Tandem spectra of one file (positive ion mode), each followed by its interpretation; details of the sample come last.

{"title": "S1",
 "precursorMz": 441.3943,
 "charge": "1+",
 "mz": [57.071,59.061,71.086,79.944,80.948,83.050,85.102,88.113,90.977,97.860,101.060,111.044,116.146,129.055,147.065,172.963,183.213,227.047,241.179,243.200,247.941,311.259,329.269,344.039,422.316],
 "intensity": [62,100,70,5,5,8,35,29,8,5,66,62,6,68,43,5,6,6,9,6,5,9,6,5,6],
 "ann": ["C4H9+","","C5H11+","","","C5H7O+","C6H13+","","","","C5H9O2+","C6H7O2+","","C6H9O3+","C6H11O4+","","C13H27+","","C14H25O3+","","","C19H35O3+ loss of C8H18O","C19H37O4+ loss of C8H16","",""]}
Call: C27H53O4+; most likely C27H52O4 as [M+H]+. No structure assigned. Likely class: Fatty Acyls. RT = 16.6 min.
Chance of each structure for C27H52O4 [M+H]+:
- CCCCCCCCCCCCCOC(=O)CCCCC(=O)OCCCCCCCC (in silico) 14%
- none of these 86%

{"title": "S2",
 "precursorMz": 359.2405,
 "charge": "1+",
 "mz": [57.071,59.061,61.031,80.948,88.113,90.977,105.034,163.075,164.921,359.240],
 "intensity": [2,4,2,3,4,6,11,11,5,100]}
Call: Composition C17H36NaO6+; not identified further. This ion alone may not settle the call. RT = 16.6 min

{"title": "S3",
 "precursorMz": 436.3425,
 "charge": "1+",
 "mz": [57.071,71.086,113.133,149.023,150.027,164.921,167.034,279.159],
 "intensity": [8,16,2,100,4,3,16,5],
 "ann": ["C4H9+","C5H11+","","C8H5O3+","","","C8H7O4+","C16H23O4+ loss of C10H23N"]}
Call: C26H46NO4+; most likely C26H42O4 as [M+NH4]+. No structure assigned. Likely class: Benzene and substituted derivatives. RT = 16.7 min.
Chance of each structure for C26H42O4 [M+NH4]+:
- Dinonyl phthalate, CCCCCCCCCOC(=O)c1ccccc1C(=O)OCCCCCCCCC 11%
- Octyl decyl phthalate, CCCCCCCCCCOC(=O)c1ccccc1C(=O)OCCCCCCCC 5%
- 1-O-heptyl 2-O-undecyl benzene-1,2-dicarboxylate, CCCCCCCCCCCOC(=O)c1ccccc1C(=O)OCCCCCCC 4%
- bis(2-ethylheptyl) benzene-1,2-dicarboxylate, CCCCCC(CC)COC(=O)c1ccccc1C(=O)OCC(CC)CCCCC 3%
- none of these 77%

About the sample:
Source: Homo sapiens
Material: plasma
Extract: chloroform/methanol (2:1)
Study: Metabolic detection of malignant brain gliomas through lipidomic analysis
